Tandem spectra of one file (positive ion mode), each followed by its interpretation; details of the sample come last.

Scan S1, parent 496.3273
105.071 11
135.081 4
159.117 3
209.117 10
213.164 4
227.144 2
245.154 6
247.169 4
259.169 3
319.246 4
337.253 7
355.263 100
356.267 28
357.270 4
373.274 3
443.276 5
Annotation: [M+NH4]+ of C27H42O7; a weak lead is CC(=O)C(=O)OC1CCC2(C)C(C1)CC(O)C1C2CC(O)C2(C)C(C(C)CCC(=O)O)CCC12 or something close to it. tR 11.0 min.
Candidates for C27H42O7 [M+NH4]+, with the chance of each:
  CC(=O)C(=O)OC1CCC2(C)C(C1)CC(O)C1C2CC(O)C2(C)C(C(C)CCC(=O)O)CCC12 0.37
  COC(=O)CCC(C)C1CCC2C3C(OC=O)CC4CC(O)CCC4(C)C3CC(OC=O)C12C 0.03
  something else 0.60
Annotated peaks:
  105.071 = C8H9+
  209.117 = C12H17O3+
  245.154 = C16H21O2+
  337.253 = C24H33O+ (loss of C3H13NO6)
  355.263 = C24H35O2+ (loss of C3H11NO5)

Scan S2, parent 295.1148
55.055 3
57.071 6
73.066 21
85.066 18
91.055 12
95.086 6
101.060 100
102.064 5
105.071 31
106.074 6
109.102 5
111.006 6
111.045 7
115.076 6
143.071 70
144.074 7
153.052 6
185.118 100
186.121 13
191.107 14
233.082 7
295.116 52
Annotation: Likely formula C13H20O6 ([M+Na]+, ion C13H20NaO6+). tR 10.9 min.
Annotated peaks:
  57.071 = C4H9+
  73.066 = C4H9O+
  85.066 = C5H9O+
  91.055 = C7H7+
  95.086 = C7H11+
  101.060 = C5H9O2+ (loss of C8H11NaO4)
  105.071 = C8H9+ (loss of C5H11NaO6)
  109.102 = C8H13+ (loss of C5H7NaO6)
  111.006 = C3H4NaO3+ (loss of C10H16O3)
  111.045 = C6H7O2+ (loss of C7H13NaO4)
  115.076 = C6H11O2+ (loss of C7H9NaO4)
  153.052 = C6H10NaO3+ (loss of C7H10O3)
  185.118 = C10H17O3+ (loss of C3H3NaO3)
  191.107 = C12H15O2+ (loss of CH5NaO4)
  295.116 = precursor

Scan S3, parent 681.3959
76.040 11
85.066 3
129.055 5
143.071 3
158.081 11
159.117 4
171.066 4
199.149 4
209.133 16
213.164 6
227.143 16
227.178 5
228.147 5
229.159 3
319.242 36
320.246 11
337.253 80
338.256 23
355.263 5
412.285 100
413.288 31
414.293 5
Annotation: Fragments with one fitting formula: 76.040 C2H6NO2+. Tentative formulas, best first: C35H57N2O11+ 0.25. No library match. tR 10.8 min.

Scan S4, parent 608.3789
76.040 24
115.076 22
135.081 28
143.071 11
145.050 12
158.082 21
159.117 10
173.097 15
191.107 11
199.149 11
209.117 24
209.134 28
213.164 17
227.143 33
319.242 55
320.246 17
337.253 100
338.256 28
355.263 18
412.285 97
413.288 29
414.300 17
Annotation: Likely formula C33H53NO9 ([M+H]+, ion C33H54NO9+). tR 11.0 min.
Candidates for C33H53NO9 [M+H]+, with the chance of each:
  CC(CCC(=O)NCC(=O)O)C1CCC2C3C(O)CC4CC(OC(=O)CCCCCC(=O)O)CCC4(C)C3CC(O)C12C (in silico) 0.12
  CC(CCC(=O)NCC(=O)O)C1CCC2C3C(O)CC4CC(O)CCC4(C)C3CC(OC(=O)CCCCCC(=O)O)C12C (in silico) 0.03
  something else 0.85
Annotated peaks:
  76.040 = C2H6NO2+
  115.076 = C6H11O2+
  135.081 = C9H11O+
  145.050 = C6H9O4+
  158.082 = C7H12NO3+
  159.117 = C12H15+
  173.097 = C12H13O+
  191.107 = C12H15O2+
  199.149 = C15H19+
  209.117 = C12H17O3+
  209.134 = C16H17+
  213.164 = C16H21+
  227.143 = C16H19O+
  319.242 = C24H31+
  337.253 = C24H33O+
  355.263 = C24H35O2+
  412.285 = C26H38NO3+ (loss of C7H16O6)
  414.300 = C26H40NO3+ (loss of C7H14O6)

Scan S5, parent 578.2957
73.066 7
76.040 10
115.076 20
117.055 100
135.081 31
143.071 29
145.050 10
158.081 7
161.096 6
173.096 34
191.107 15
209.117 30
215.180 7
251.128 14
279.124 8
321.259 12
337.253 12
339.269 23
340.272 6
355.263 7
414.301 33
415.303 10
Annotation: Tentative formulas, best first: C30H44NO10+ 0.74. Under C30H44NO10+: assigned ions: 414.301 C26H40NO3+, 339.269 C24H35O+, 337.253 C24H33O+, 321.259 C24H33+, 279.124 C15H19O5+, 251.128 C14H19O4+, 215.180 C16H23+, 209.117 C12H17O3+, 191.107 C12H15O2+, 173.096 C12H13O+, 161.096 C11H13O+, 158.081 C7H12NO3+, 145.050 C6H9O4+, 135.081 C9H11O+, 117.055 C5H9O3+, 115.076 C6H11O2+, 73.066 C4H9O+. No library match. tR 10.9 min.

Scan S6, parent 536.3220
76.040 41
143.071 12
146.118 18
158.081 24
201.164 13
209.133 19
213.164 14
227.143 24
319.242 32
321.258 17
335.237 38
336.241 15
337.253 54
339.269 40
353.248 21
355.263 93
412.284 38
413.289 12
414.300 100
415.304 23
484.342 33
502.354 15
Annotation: Tentative composition C29H46NO8+. This scan alone may not settle the call. tR 10.8 min.
Annotated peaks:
  158.081 = C7H12NO3+
  201.164 = C15H21+
  209.133 = C16H17+
  213.164 = C16H21+
  227.143 = C16H19O+
  321.258 = C24H33+
  337.253 = C24H33O+ (loss of C5H13NO7)
  339.269 = C24H35O+ (loss of C5H11NO7)
  353.248 = C24H33O2+ (loss of C5H13NO6)
  355.263 = C24H35O2+ (loss of C5H11NO6)
  412.284 = C26H38NO3+ (loss of C3H8O5)
  414.300 = C26H40NO3+ (loss of C3H6O5)

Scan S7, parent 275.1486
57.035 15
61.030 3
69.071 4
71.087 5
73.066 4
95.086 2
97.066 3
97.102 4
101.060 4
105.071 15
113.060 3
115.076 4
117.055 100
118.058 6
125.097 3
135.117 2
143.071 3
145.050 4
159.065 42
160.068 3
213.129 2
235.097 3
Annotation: Likely formula C13H22O6 ([M+H]+, ion C13H23O6+). tR 11.0 min.
Annotated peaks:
  57.035 = C3H5O+
  71.087 = C5H11+
  73.066 = C4H9O+
  101.060 = C5H9O2+ (loss of C8H14O4)
  105.071 = C8H9+ (loss of C5H14O6)
  117.055 = C5H9O3+ (loss of C8H14O3)
  159.065 = C7H11O4+ (loss of C6H12O2)

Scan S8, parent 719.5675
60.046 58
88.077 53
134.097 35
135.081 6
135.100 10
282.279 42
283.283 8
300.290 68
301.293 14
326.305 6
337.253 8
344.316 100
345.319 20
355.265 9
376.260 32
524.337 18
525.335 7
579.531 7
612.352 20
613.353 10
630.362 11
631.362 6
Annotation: Fragments with one fitting formula: 135.081 C9H11O+, 134.097 C9H12N+, 88.077 C4H10NO+. Formula: undetermined. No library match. tR 10.9 min.

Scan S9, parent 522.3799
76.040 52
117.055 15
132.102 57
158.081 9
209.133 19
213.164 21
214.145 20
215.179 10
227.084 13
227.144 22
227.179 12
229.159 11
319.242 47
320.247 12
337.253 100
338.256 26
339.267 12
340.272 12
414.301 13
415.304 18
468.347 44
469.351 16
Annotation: Composition C30H52NO6+; not identified further. tR 11.0 min.
Annotated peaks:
  76.040 = C2H6NO2+
  117.055 = C5H9O3+
  132.102 = C6H14NO2+
  158.081 = C7H12NO3+
  209.133 = C16H17+
  213.164 = C16H21+
  214.145 = C11H20NO3+
  215.179 = C16H23+
  227.144 = C16H19O+
  229.159 = C16H21O+
  468.347 = C30H46NO3+ (loss of 3 H2O)

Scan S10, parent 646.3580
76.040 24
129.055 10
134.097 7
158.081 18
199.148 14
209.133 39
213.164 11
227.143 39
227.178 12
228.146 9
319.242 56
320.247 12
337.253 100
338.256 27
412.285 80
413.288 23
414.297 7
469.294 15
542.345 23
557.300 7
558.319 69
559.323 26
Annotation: Fragments with one fitting formula: 134.097 C9H12N+, 129.055 C6H9O3+. Formula: undetermined. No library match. tR 10.8 min.

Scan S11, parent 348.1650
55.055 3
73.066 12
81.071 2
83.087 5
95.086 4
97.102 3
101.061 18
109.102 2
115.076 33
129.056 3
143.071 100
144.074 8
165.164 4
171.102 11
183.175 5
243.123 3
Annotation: Likely formula C15H22O8 ([M+NH4]+, ion C15H26NO8+). tR 10.9 min.
Annotated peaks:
  73.066 = C4H9O+
  83.087 = C6H11+
  95.086 = C7H11+
  101.061 = C5H9O2+
  115.076 = C6H11O2+
  165.164 = C12H21+ (loss of C3H5NO8)
  171.102 = C9H15O3+ (loss of C6H11NO5)
  183.175 = C12H23O+ (loss of C3H3NO7)

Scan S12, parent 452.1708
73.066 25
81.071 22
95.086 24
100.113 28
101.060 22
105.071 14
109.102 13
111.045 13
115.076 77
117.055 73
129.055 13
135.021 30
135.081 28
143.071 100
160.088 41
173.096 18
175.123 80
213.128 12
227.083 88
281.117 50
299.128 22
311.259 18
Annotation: Fragments with one fitting formula: 135.081 C9H11O+, 129.055 C6H9O3+, 117.055 C5H9O3+, 115.076 C6H11O2+, 111.045 C6H7O2+, 109.102 C8H13+, 105.071 C8H9+, 101.060 C5H9O2+, 100.113 C6H14N+, 95.086 C7H11+, 81.071 C6H9+. Formula: undetermined. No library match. tR 11.0 min.

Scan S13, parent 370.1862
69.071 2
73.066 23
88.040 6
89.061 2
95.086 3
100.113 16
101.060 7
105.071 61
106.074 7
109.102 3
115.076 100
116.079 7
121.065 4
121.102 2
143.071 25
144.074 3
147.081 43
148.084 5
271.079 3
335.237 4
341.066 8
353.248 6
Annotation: Tentative formulas, best first: C18H28NO7+ 0.63. Under C18H28NO7+: assigned ions: 147.081 C10H11O+, 115.076 C6H11O2+, 105.071 C8H9+, 101.060 C5H9O2+, 73.066 C4H9O+. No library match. tR 10.9 min.

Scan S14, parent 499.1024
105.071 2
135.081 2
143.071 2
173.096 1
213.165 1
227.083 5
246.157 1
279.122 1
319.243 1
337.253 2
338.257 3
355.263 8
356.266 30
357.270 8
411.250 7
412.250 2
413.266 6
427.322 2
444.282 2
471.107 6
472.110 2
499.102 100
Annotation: Fragments with one fitting formula: 135.081 C9H11O+, 105.071 C8H9+. Formula: undetermined. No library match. tR 10.9 min.

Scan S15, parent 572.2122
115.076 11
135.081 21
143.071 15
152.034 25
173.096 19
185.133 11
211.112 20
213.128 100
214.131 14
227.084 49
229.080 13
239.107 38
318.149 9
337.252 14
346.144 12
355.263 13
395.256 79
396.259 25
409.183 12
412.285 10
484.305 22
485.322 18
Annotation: Fragments with one fitting formula: 135.081 C9H11O+, 115.076 C6H11O2+. Formula: undetermined. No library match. tR 11.0 min.

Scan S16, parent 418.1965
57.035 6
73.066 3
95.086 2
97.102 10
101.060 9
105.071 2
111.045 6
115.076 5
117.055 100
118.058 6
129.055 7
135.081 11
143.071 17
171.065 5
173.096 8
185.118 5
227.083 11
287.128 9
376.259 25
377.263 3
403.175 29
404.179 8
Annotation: Tentative composition C21H28N3O6+. tR 10.9 min.
Annotated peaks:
  57.035 = C3H5O+
  97.102 = C7H13+
  101.060 = C5H9O2+
  111.045 = C6H7O2+
  115.076 = C6H11O2+
  117.055 = C5H9O3+
  129.055 = C6H9O3+
  135.081 = C9H11O+
  171.065 = C8H11O4+
  173.096 = C12H13O+
  185.118 = C10H17O3+
  287.128 = C17H19O4+ (loss of C4H9N3O2)
  403.175 = C20H25N3O6+•

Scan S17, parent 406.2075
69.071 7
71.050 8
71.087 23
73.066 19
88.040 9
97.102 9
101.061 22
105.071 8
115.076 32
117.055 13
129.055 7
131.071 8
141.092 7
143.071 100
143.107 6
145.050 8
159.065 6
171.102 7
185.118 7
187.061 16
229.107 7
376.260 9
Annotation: Fragments with one fitting formula: 143.107 C8H15O2+, 141.092 C8H13O2+, 131.071 C6H11O3+, 129.055 C6H9O3+, 117.055 C5H9O3+, 115.076 C6H11O2+, 105.071 C8H9+, 101.061 C5H9O2+, 88.040 C3H6NO2+, 71.050 C4H7O+. Tentative formulas, best first: C18H32NO9+ 0.50. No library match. tR 10.9 min.

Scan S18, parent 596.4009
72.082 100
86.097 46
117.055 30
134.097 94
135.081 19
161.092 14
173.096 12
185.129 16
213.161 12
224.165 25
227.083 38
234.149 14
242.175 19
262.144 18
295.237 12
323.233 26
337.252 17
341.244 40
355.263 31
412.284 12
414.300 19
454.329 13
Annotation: Likely formula C30H53N5O7 ([M+H]+, ion C30H54N5O7+). tR 10.9 min.
Candidates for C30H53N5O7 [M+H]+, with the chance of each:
  CCCCCCCCC1CC(=O)NCC(=O)NC(C(C)C)C(=O)NC(CC(C)C)C(=O)NC(C)C(=O)NC(C)C(=O)O1 (in silico) 0.07
  emericellamide D, CCCCCCC(C)C1CC(=O)NCC(=O)NC(C(C)C)C(=O)NC(CC(C)C)C(=O)NC(C)C(=O)NC(C)C(=O)O1 0.04
  emericellamide C, CCCCCCCC1OC(=O)C(C)NC(=O)C(C)NC(=O)C(CC(C)C)NC(=O)C(C(C)C)NC(=O)CNC(=O)C1C 0.03
  something else 0.86
Annotated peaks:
  72.082 = C4H10N+
  86.097 = C5H12N+
  117.055 = C5H9O3+
  134.097 = C9H12N+
  135.081 = C9H11O+
  161.092 = C6H13N2O3+
  173.096 = C12H13O+
  185.129 = C9H17N2O2+
  213.161 = C11H21N2O2+
  224.165 = C13H22NO2+
  234.149 = C14H20NO2+
  242.175 = C13H24NO3+
  295.237 = C15H29N5O+•
  341.244 = C18H33N2O4+
  412.284 = C23H40O6+•
  454.329 = C24H44N3O5+ (loss of C6H10N2O2)

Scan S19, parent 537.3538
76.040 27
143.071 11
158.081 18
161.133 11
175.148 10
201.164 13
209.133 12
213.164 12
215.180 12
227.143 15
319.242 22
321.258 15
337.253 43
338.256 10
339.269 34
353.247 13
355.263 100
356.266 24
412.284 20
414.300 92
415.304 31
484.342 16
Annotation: [M+H]+ of C29H48N2O7; a weak lead is CC(CCC(=O)NCC(=O)O)C1CCC2C3C(O)CC4CC(NC(CO)C(=O)O)CCC4(C)C3CCC12C or something close to it. tR 10.9 min.
Annotated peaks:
  76.040 = C2H6NO2+
  158.081 = C7H12NO3+
  161.133 = C12H17+
  175.148 = C13H19+
  201.164 = C15H21+
  209.133 = C16H17+
  213.164 = C16H21+
  215.180 = C16H23+
  227.143 = C16H19O+
  339.269 = C24H35O+ (loss of C5H14N2O6)
  355.263 = C24H35O2+ (loss of C5H14N2O5)
  412.284 = C26H38NO3+ (loss of C3H11NO4)
  414.300 = C26H40NO3+ (loss of C3H9NO4)
  484.342 = C27H48O7+•

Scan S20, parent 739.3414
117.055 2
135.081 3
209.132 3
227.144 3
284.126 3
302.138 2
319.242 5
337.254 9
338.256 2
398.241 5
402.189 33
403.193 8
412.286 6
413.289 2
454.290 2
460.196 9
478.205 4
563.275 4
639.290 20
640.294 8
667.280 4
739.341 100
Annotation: Fragments with one fitting formula: 135.081 C9H11O+, 117.055 C5H9O3+. Formula: undetermined. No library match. tR 10.8 min.

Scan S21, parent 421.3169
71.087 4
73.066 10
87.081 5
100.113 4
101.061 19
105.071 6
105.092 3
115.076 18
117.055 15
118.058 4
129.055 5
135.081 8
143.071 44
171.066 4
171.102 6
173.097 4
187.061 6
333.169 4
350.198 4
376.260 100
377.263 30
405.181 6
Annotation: Losses from the precursor: C2H7N to 376.260. Fragments with one fitting formula: 135.081 C9H11O+, 117.055 C5H9O3+, 115.076 C6H11O2+, 105.071 C8H9+, 101.061 C5H9O2+. Formula: undetermined. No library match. tR 10.9 min.

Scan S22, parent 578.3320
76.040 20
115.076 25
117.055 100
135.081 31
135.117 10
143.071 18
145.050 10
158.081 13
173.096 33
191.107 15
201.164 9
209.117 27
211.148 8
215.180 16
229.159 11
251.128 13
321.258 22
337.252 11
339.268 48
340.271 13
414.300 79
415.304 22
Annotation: Likely formula C31H47NO9 ([M+H]+, ion C31H48NO9+). tR 10.8 min.
Annotated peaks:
  76.040 = C2H6NO2+
  115.076 = C6H11O2+
  117.055 = C5H9O3+
  135.081 = C9H11O+
  135.117 = C10H15+
  145.050 = C6H9O4+
  158.081 = C7H12NO3+
  173.096 = C12H13O+
  191.107 = C12H15O2+
  201.164 = C15H21+
  209.117 = C12H17O3+
  211.148 = C16H19+
  215.180 = C16H23+
  229.159 = C16H21O+
  251.128 = C14H19O4+
  321.258 = C24H33+
  337.252 = C24H33O+
  339.268 = C24H35O+
  414.300 = C26H40NO3+ (loss of C5H8O6)

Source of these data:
Sample origin: Fusarium fujikuroi
MS platform: Q Exactive
Treatment: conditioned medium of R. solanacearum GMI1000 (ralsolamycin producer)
Material: culture extract
Medium: high-nitrogen ICI medium (60 mM NH4NO3)
Study: Fusarium
Keywords: Co-Culture 10% ICI 100% ICI
